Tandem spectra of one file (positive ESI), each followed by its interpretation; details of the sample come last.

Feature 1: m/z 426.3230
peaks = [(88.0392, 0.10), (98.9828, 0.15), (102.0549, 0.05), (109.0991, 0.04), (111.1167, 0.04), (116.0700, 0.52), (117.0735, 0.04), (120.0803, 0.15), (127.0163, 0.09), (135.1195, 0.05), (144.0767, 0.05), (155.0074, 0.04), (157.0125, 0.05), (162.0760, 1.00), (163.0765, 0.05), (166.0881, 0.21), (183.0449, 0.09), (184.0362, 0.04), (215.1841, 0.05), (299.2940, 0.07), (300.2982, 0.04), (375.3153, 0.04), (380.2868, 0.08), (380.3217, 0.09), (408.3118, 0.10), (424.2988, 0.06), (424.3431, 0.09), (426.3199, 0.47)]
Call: Likely formula C24H43NO5 ([M+H]+, ion C24H44NO5+). Estimated probability 0.83. RT 9.9 min.
Peak assignments: 426.3199 precursor; 408.3118 C24H42NO4+; 299.2940 C19H39O2+; 162.0760 C6H12NO4+; 157.0125 C6H5O5+; 120.0803 C8H10N+; 116.0700 C5H10NO2+; 111.1167 C8H15+; 102.0549 C4H8NO2+; 88.0392 C3H6NO2+

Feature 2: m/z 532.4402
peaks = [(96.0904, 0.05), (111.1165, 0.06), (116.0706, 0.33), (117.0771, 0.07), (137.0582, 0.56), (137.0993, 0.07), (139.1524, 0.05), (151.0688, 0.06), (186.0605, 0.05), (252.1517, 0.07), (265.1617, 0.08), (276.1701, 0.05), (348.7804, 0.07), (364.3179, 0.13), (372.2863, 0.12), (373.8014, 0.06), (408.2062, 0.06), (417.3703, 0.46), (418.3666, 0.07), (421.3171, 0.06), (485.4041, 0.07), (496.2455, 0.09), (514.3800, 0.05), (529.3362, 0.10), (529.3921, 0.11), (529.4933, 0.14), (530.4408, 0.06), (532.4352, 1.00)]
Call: Low-mass fragments fit 116.0706 C5H10NO2+, 111.1165 C8H15+. RT 11.2 min.

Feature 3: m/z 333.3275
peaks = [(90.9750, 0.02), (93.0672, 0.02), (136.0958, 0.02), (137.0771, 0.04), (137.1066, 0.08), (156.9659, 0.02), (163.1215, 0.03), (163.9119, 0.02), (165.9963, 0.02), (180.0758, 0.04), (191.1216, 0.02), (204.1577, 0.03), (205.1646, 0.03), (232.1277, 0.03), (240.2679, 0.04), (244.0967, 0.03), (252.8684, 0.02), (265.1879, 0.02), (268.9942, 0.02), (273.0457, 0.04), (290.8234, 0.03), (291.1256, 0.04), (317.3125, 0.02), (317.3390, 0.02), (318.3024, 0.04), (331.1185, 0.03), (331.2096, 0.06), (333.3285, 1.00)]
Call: Tentative composition C22H41N2+. RT 12.7 min.

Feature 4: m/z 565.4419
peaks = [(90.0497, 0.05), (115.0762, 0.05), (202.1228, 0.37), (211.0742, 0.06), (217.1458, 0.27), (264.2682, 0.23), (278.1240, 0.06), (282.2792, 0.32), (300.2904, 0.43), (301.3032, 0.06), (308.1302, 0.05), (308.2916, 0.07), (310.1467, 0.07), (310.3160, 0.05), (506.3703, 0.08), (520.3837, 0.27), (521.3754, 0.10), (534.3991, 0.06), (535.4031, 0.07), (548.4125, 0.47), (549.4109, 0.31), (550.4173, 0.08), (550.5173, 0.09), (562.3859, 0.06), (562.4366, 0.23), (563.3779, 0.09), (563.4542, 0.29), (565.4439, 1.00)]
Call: Ranked ion formulas (unconfirmed): C33H61N2O3S+ (71% of fragment height). Precursor loses NH3 to 548.4125, CH5N to 534.3991, C2H7N to 520.3837. Low-mass fragments fit 115.0762 C6H11O2+. RT 13.3 min.

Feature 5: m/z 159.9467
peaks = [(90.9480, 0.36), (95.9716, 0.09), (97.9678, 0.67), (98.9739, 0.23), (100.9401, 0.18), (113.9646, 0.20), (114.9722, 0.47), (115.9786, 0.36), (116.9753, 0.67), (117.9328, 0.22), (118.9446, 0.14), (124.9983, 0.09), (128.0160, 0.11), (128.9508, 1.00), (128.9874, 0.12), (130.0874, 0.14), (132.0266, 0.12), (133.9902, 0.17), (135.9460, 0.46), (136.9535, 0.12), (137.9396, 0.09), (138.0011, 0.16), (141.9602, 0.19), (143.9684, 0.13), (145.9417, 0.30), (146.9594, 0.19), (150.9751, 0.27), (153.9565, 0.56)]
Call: Reads as inorganic or metal-containing ion. Estimated probability 0.65. RT 15.0 min.

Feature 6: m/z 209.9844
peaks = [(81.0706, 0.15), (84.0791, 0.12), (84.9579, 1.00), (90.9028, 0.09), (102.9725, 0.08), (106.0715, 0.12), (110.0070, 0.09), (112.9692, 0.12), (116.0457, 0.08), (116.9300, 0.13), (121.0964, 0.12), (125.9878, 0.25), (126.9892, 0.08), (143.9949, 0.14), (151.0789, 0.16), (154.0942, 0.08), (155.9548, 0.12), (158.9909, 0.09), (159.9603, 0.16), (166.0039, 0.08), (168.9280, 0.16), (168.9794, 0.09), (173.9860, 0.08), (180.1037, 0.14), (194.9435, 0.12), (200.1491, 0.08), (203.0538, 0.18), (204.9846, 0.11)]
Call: Unassigned. RT 15.0 min.

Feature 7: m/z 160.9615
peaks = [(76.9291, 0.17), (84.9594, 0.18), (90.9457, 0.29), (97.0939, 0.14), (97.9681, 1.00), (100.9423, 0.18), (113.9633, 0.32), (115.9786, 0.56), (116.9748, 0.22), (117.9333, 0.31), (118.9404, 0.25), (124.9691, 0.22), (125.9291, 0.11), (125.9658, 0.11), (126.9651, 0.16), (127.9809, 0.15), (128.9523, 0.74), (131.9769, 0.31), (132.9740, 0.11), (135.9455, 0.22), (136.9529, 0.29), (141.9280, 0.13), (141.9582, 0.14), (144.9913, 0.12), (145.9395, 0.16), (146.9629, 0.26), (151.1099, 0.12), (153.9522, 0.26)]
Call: Reads as inorganic or metal-containing ion. Estimated probability 0.65. RT 15.0 min.

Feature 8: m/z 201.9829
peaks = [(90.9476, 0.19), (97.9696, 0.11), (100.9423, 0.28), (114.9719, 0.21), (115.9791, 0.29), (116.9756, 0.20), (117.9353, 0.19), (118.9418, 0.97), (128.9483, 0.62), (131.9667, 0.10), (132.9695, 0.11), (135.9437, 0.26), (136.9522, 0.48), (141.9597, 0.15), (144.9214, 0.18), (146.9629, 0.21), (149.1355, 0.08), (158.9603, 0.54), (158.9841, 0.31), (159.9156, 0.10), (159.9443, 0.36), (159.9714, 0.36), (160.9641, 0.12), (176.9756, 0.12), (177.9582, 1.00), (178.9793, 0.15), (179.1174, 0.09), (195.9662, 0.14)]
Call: Reads as inorganic or metal-containing ion. Estimated probability 0.65. RT 15.0 min.

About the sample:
Source: Mus musculus
Mass spectrometer: maXis
Preparation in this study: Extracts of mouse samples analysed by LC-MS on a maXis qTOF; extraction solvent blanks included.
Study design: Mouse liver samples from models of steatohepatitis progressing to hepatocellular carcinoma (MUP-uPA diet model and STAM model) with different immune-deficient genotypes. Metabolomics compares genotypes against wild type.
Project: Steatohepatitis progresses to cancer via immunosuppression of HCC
